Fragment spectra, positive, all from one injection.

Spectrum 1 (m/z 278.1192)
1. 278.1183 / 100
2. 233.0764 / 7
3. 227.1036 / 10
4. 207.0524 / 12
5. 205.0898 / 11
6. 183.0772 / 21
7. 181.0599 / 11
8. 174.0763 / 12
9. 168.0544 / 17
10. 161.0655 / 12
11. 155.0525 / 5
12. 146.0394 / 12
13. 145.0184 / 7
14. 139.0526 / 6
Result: No confident formula. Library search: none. Observed at 3.0 min.

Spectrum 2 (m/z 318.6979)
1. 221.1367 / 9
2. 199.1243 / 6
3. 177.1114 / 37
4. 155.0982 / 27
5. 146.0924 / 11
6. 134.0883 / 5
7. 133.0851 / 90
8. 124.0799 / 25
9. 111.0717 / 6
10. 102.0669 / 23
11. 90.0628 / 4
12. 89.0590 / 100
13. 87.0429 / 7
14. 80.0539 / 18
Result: Low-mass fragments fit 89.0590 C4H9O2+, 87.0429 C4H7O2+. Often a marker: 89.0590 (polyethylene glycol unit); isomers are possible. No confident formula. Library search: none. Observed at 3.2 min.

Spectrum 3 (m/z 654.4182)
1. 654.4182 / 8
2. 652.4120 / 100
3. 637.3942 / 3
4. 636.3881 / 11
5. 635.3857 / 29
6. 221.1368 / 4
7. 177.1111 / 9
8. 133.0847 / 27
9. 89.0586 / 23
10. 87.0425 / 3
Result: Likely HO-PEG14-OH, OCCOCCOCCOCCOCCOCCOCCOCCOCCOCCOCCOCCOCCOCCO (C28H58O15, [M+NH4]+). The selected precursor is its M+2 isotope peak. Estimated probability 0.72. Observed at 3.2 min.

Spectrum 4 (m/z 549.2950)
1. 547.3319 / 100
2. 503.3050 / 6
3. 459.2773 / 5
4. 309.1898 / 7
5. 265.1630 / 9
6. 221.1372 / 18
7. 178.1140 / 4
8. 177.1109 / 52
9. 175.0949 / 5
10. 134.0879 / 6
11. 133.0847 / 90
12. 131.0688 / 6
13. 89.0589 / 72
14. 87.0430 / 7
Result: Low-mass fragments fit 89.0589 C4H9O2+, 87.0430 C4H7O2+. Often a marker: 89.0589 (polyethylene glycol unit); isomers are possible. No confident formula. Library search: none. Observed at 3.0 min.

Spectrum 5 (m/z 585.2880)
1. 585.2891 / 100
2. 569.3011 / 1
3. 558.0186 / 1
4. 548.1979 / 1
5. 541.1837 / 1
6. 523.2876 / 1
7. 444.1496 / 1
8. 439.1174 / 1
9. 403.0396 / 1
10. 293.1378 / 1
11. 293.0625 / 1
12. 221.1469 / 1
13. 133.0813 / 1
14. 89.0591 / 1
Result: Ion formula probably C24H50KO13+. A better scan would help confirm this. Observed at 3.0 min.

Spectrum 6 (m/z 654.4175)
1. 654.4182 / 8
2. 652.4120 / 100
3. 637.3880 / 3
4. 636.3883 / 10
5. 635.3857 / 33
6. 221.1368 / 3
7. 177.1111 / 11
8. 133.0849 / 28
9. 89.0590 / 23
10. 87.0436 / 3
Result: Tentatively HO-PEG14-OH, OCCOCCOCCOCCOCCOCCOCCOCCOCCOCCOCCOCCOCCOCCO (C28H58O15, [M+NH4]+). The selected precursor is its M+2 isotope peak. Estimated probability 0.69. Observed at 3.2 min.

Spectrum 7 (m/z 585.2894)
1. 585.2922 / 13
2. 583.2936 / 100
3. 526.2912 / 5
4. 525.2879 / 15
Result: Ion formula probably C24H50KO13+. This ion alone may not settle the call. Much of the strong signal is not assigned to this ion. Observed at 3.1 min.

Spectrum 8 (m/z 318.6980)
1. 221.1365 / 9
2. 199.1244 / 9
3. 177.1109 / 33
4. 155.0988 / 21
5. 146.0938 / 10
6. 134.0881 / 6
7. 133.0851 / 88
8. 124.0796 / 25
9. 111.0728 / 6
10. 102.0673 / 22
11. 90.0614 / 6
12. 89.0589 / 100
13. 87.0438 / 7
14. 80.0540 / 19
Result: Low-mass fragments fit 89.0589 C4H9O2+, 87.0438 C4H7O2+. Often a marker: 89.0589 (polyethylene glycol unit); isomers are possible. No confident formula. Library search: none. Observed at 3.2 min.

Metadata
Organism: Homo sapiens
Instrument: maXis impact HD
Preparation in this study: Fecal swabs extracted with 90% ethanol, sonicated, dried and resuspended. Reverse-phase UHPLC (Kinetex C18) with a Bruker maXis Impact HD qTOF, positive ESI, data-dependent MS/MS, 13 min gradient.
Material: stool (fecal swab)
Extract: 90% ethanol-water
Method: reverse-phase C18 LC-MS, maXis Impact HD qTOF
Title: American Gut Phase 1 - Metabolomics
